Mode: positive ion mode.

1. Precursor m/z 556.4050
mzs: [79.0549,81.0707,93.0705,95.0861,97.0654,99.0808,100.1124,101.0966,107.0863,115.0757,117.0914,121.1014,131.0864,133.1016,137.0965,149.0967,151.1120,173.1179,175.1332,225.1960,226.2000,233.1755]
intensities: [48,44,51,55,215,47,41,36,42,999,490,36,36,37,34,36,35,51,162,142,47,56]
label: ["C6H7+","C6H9+","C7H9+","C7H11+","C6H9O+","C6H11O+",null,null,"C8H11+","C6H11O2+","C6H13O2+",null,null,null,null,null,null,"C9H17O3+","C9H19O3+",null,null,"C12H25O4+"]
ID: Ion C27H58NO10+, likely [M+NH4]+ of C27H54O10; structure open. A better scan would help confirm this. RT 4.9 min.

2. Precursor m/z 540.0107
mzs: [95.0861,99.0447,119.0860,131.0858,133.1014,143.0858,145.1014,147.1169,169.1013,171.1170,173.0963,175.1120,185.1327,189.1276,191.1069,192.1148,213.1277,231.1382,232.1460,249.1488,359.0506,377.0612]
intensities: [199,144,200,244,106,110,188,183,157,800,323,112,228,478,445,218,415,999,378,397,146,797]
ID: Fragments with one fitting formula: 171.1170 C13H15+, 169.1013 C13H13+, 147.1169 C11H15+, 145.1014 C11H13+, 143.0858 C11H11+, 133.1014 C10H13+, 131.0858 C10H11+, 119.0860 C9H11+, 99.0447 C5H7O2+, 95.0861 C7H11+. RT 4.9 min.

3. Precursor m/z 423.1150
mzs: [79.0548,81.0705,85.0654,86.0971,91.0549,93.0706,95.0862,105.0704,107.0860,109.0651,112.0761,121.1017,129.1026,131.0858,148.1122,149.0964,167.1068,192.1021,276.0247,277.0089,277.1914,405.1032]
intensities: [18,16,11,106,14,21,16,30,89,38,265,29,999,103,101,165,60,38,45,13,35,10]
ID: Candidate ion formulas, none certain: C17H19N4O9+ (94% of fragment height). Top candidate: [M+H]+ of C17H18N4O9. If C17H19N4O9+: peaks explained: 167.1068 C10H15O2+, 149.0964 C10H13O+, 148.1122 C10H14N+, 131.0858 C10H11+, 129.1026 C6H13N2O+, 112.0761 C6H10NO+, 107.0860 C8H11+, 86.0971 C5H12N+. RT 4.9 min.

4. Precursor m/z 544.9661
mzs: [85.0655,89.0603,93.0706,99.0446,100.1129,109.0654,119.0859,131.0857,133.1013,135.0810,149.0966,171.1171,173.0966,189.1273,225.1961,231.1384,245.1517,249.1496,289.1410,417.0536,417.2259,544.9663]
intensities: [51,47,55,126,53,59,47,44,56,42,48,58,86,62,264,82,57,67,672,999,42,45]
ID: Fragments with one fitting formula: 171.1171 C13H15+, 133.1013 C10H13+, 109.0654 C7H9O+, 100.1129 C6H14N+, 99.0446 C5H7O2+, 93.0706 C7H9+, 85.0655 C5H9O+. RT 4.9 min.

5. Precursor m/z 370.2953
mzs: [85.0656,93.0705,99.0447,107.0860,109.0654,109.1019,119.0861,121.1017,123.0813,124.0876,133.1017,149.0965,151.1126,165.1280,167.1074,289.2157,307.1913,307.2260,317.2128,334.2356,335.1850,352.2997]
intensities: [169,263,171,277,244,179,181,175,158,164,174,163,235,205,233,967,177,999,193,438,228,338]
label: ["C5H9O+","C7H9+","C5H7O2+","C8H11+","C7H9O+","C8H13+","C9H11+","C9H13+","C8H11O+",null,"C10H13+","C10H13O+","C10H15O+","C11H17O+","C10H15O2+",null,null,null,null,null,null,null]
ID: Best ion formula, uncertain: C21H40NO4+. The call may need more than this one scan. RT 4.9 min.

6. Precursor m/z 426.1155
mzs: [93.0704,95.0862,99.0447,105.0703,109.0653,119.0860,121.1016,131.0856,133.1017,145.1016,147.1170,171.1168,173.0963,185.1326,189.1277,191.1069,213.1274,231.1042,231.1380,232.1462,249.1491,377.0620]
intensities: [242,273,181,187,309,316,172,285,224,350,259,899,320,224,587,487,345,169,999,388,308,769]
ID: Candidate ion formulas, none certain: C17H20N3O10+ (100% of fragment height). Fragments with one fitting formula: 171.1168 C13H15+, 147.1170 C11H15+, 145.1016 C11H13+, 133.1017 C10H13+, 131.0856 C10H11+, 121.1016 C9H13+, 119.0860 C9H11+, 109.0653 C7H9O+, 105.0703 C8H9+, 99.0447 C5H7O2+, 95.0862 C7H11+, 93.0704 C7H9+. RT 4.9 min.

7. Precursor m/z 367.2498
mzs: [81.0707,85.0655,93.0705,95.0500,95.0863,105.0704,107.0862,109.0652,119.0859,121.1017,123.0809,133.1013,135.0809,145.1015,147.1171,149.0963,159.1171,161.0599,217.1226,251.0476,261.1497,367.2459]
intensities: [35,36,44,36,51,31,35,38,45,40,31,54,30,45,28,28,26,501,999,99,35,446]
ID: Best ion formula, uncertain: C21H35O5+. Another ion of the same compound would help confirm this. Much of the strong signal is not assigned to this ion. RT 5.0 min.

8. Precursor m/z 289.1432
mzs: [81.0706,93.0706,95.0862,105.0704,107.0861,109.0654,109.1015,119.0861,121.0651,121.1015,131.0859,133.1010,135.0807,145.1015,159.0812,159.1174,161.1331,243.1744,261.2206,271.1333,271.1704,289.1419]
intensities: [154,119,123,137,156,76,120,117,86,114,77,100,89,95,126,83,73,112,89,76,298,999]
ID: Losses from the precursor: H2O to 271.1333. Fragments with one fitting formula: 161.1331 C12H17+, 159.1174 C12H15+, 145.1015 C11H13+, 131.0859 C10H11+, 121.1015 C9H13+, 121.0651 C8H9O+, 119.0861 C9H11+, 109.1015 C8H13+, 109.0654 C7H9O+, 107.0861 C8H11+, 105.0704 C8H9+, 95.0862 C7H11+, 93.0706 C7H9+, 81.0706 C6H9+. RT 5.0 min.

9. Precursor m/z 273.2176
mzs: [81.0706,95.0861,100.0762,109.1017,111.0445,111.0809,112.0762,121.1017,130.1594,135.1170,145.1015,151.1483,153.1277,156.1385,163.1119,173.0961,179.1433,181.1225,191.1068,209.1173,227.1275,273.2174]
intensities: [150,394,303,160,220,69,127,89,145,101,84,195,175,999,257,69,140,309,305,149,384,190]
label: ["C6H9+","C7H11+","C5H10NO+","C8H13+","C6H7O2+","C7H11O+","C6H10NO+","C9H13+","C8H20N+","C10H15+","C11H13+","C11H19+","C10H17O+","C9H18NO+","C11H15O+",null,"C12H19O+","C11H17O2+",null,null,null,"C14H29N2O3+ (precursor)"]
ID: Ion C14H29N2O3+, likely [M+H]+ of C14H28N2O3; structure open. RT 5.1 min.

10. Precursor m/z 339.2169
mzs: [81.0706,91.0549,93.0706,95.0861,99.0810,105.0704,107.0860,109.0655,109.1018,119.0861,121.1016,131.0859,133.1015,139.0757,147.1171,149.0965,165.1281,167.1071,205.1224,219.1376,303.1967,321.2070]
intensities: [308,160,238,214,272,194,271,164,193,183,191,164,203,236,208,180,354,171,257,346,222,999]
label: ["C6H9+","C7H7+","C7H9+","C7H11+","C6H11O+","C8H9+","C8H11+","C7H9O+","C8H13+","C9H11+","C9H13+","C10H11+","C10H13+","C8H11O2+","C11H15+","C10H13O+","C11H17O+","C10H15O2+","C13H17O2+",null,"C19H27O3+","C19H29O4+"]
ID: Ion C19H31O5+, likely [M+H]+ of C19H30O5; structure open. RT 5.1 min.

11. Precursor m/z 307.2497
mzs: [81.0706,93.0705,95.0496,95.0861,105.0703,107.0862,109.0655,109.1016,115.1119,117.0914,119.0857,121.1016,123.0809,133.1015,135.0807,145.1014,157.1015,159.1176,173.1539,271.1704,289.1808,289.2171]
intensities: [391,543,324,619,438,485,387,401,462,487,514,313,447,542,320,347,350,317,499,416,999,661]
label: ["C6H9+","C7H9+","C6H7O+","C7H11+","C8H9+","C8H11+","C7H9O+","C8H13+","C7H15O+","C6H13O2+","C9H11+","C9H13+","C8H11O+","C10H13+","C9H11O+","C11H13+",null,"C12H15+","C10H21O2+",null,null,null]
ID: Ion C16H35O5+, likely [M+H]+ of C16H34O5; structure open. A better scan would help confirm this. RT 5.1 min.
Candidates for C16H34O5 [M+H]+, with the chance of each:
CCCCOCC(C)OCC(C)OCC(C)OCC(C)O 0.07
2-[2-[2-(2-butoxypropoxy)propoxy]propoxy]propan-1-ol, CCCCOC(C)COC(C)COC(C)COC(C)CO 0.03
not listed 0.90

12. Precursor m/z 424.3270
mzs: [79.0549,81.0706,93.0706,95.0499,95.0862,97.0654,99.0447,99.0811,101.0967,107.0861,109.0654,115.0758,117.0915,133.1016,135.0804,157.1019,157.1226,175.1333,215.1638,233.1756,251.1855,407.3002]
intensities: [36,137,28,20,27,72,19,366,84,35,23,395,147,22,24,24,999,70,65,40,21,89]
label: [null,"C6H9+",null,null,null,"C6H9O+",null,"C6H11O+","C6H13O+",null,null,"C6H11O2+","C6H13O2+",null,null,null,"C9H17O2+","C9H19O3+",null,null,null,null]
ID: Tentatively C=CCOCC(C)OCC(C)OCC(C)OCC(C)OCC(C)OCC(C)O (C21H42O7, [M+NH4]+). Class: Organooxygen compounds. RT 5.1 min.
Candidates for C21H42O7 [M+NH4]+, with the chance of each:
C=CCOCC(C)OCC(C)OCC(C)OCC(C)OCC(C)OCC(C)O 0.61
not listed 0.39

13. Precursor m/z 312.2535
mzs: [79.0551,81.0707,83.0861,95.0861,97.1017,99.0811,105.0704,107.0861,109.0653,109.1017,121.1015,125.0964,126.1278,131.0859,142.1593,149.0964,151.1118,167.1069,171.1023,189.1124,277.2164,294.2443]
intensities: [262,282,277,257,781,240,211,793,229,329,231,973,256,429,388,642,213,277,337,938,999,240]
label: ["C6H7+","C6H9+","C6H11+","C7H11+","C7H13+","C6H11O+","C8H9+","C8H11+","C7H9O+","C8H13+","C9H13+","C8H13O+",null,"C10H11+",null,"C10H13O+","C10H15O+","C10H15O2+","C9H15O3+",null,"C18H29O2+","C18H32NO2+"]
ID: Best ion formula, uncertain: C18H34NO3+. Another ion of the same compound would help confirm this. RT 5.1 min.

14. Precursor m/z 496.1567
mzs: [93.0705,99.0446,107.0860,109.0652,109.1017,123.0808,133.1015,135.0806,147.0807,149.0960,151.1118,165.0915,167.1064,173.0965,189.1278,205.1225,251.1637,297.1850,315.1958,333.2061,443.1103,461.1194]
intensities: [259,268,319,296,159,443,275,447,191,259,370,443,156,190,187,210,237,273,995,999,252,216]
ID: Fragments with one fitting formula: 133.1015 C10H13+, 123.0808 C8H11O+, 109.1017 C8H13+, 109.0652 C7H9O+, 107.0860 C8H11+, 99.0446 C5H7O2+, 93.0705 C7H9+. RT 5.1 min.

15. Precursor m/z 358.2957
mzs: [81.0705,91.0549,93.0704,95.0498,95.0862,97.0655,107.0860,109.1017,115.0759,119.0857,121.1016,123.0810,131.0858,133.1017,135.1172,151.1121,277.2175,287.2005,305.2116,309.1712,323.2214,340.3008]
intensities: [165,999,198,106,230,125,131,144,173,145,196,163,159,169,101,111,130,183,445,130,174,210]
label: ["C6H9+","C7H7+","C7H9+","C6H7O+","C7H11+","C6H9O+","C8H11+","C8H13+","C6H11O2+","C9H11+","C9H13+","C8H11O+","C10H11+","C10H13+","C10H15+","C10H15O+","C18H29O2+",null,null,null,null,null]
ID: Best ion formula, uncertain: C20H40NO4+. Another ion of the same compound would help confirm this. RT 5.1 min.

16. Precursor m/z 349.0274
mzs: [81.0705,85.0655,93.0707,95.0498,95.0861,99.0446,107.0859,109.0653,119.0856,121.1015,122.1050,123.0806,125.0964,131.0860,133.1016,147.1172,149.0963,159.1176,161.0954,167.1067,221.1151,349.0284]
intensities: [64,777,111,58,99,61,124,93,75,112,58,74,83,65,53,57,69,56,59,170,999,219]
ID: Fragments with one fitting formula: 147.1172 C11H15+, 133.1016 C10H13+, 131.0860 C10H11+, 125.0964 C8H13O+, 121.1015 C9H13+, 119.0856 C9H11+, 109.0653 C7H9O+, 107.0859 C8H11+, 99.0446 C5H7O2+, 95.0861 C7H11+, 95.0498 C6H7O+, 93.0707 C7H9+, 85.0655 C5H9O+, 81.0705 C6H9+. RT 5.2 min.

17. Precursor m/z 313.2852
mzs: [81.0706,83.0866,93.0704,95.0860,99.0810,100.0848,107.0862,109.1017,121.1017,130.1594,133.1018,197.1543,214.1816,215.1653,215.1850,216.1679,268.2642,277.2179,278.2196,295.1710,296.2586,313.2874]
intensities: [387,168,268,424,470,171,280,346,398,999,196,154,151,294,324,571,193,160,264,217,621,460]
label: ["C6H9+","C6H11+","C7H9+","C7H11+","C6H11O+",null,"C8H11+","C8H13+","C9H13+","C8H20N+","C10H13+","C12H21O2+","C12H24NO2+",null,null,null,"C17H34NO+",null,null,null,"C18H34NO2+","C18H37N2O2+ (precursor)"]
ID: Best ion formula, uncertain: C18H37N2O2+. RT 5.2 min.

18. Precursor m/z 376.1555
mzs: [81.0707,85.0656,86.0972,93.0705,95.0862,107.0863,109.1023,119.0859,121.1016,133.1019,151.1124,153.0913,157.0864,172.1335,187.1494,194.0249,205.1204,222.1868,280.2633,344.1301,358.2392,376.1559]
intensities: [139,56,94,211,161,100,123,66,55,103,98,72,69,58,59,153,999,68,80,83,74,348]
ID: Fragments with one fitting formula: 157.0864 C8H13O3+, 151.1124 C10H15O+, 133.1019 C10H13+, 121.1016 C9H13+, 119.0859 C9H11+, 109.1023 C8H13+, 107.0863 C8H11+, 95.0862 C7H11+, 93.0705 C7H9+, 86.0972 C5H12N+, 85.0656 C5H9O+, 81.0707 C6H9+. RT 5.2 min.

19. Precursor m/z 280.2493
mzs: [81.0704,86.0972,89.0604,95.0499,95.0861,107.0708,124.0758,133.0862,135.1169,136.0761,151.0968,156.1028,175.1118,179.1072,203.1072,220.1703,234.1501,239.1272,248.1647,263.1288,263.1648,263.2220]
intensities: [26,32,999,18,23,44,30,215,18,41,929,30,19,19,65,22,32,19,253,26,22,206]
label: [null,null,null,null,null,"C4H11O3+",null,null,null,null,"C6H15O4+",null,null,null,null,null,null,null,null,null,null,"C14H31O4+"]
ID: Tentatively 2-[2-(2-octoxyethoxy)ethoxy]ethanol, CCCCCCCCOCCOCCOCCO or a related isomer (C14H30O4, [M+NH4]+). Class: Organooxygen compounds. RT 5.2 min.
Candidates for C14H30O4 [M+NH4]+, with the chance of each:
2-[2-(2-octoxyethoxy)ethoxy]ethanol, CCCCCCCCOCCOCCOCCO 0.43
not listed 0.57

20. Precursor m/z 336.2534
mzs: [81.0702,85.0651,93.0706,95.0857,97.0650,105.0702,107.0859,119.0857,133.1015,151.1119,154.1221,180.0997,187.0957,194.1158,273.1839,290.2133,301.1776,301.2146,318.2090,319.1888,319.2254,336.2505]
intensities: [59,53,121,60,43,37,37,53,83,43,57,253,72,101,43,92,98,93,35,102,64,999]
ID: Losses from the precursor: C2H6O to 290.2133. Fragments with one fitting formula: 133.1015 C10H13+, 119.0857 C9H11+, 107.0859 C8H11+, 105.0702 C8H9+, 97.0650 C6H9O+, 95.0857 C7H11+, 93.0706 C7H9+, 85.0651 C5H9O+, 81.0702 C6H9+. RT 5.2 min.

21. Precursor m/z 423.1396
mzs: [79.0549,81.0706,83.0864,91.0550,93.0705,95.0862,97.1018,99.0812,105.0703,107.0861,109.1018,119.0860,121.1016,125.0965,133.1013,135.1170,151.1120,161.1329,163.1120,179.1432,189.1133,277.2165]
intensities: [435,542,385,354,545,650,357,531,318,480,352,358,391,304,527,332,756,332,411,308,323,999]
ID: Fragments with one fitting formula: 161.1329 C12H17+, 135.1170 C10H15+, 133.1013 C10H13+, 125.0965 C8H13O+, 121.1016 C9H13+, 119.0860 C9H11+, 109.1018 C8H13+, 107.0861 C8H11+, 105.0703 C8H9+, 99.0812 C6H11O+, 97.1018 C7H13+, 95.0862 C7H11+, 93.0705 C7H9+, 91.0550 C7H7+, 83.0864 C6H11+, 81.0706 C6H9+, 79.0549 C6H7+. RT 5.3 min.

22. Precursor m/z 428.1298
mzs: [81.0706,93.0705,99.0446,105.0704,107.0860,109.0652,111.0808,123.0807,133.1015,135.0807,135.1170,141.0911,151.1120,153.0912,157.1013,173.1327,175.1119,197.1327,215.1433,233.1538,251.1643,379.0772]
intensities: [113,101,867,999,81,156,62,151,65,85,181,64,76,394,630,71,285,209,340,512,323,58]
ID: Candidate ion formulas, none certain: C17H22N3O10+ (100% of fragment height). Top candidate: [M+H]+ of C17H21N3O10. If C17H22N3O10+: fragments: 379.0772 C16H15N2O9+, 233.1538 C15H21O2+, 215.1433 C15H19O+, 197.1327 C15H17+, 175.1119 C12H15O+, 173.1327 C13H17+, 157.1013 C12H13+, 153.0912 C9H13O2+, 151.1120 C10H15O+, 141.0911 C8H13O2+, 135.1170 C10H15+, 135.0807 C9H11O+, 133.1015 C10H13+, 123.0807 C8H11O+, 111.0808 C7H11O+, 109.0652 C7H9O+, 107.0860 C8H11+, 105.0704 C8H9+, 99.0446 C5H7O2+, 93.0705 C7H9+, 81.0706 C6H9+. RT 5.3 min.

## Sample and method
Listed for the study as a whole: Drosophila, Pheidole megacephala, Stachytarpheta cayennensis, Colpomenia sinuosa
Mass spectrometer: Q Exactive
Material: seawater dissolved organic matter
Extract: methanol (100%)
Latitude and longitude as deposited: 21.64 N, 158.07 W
Method: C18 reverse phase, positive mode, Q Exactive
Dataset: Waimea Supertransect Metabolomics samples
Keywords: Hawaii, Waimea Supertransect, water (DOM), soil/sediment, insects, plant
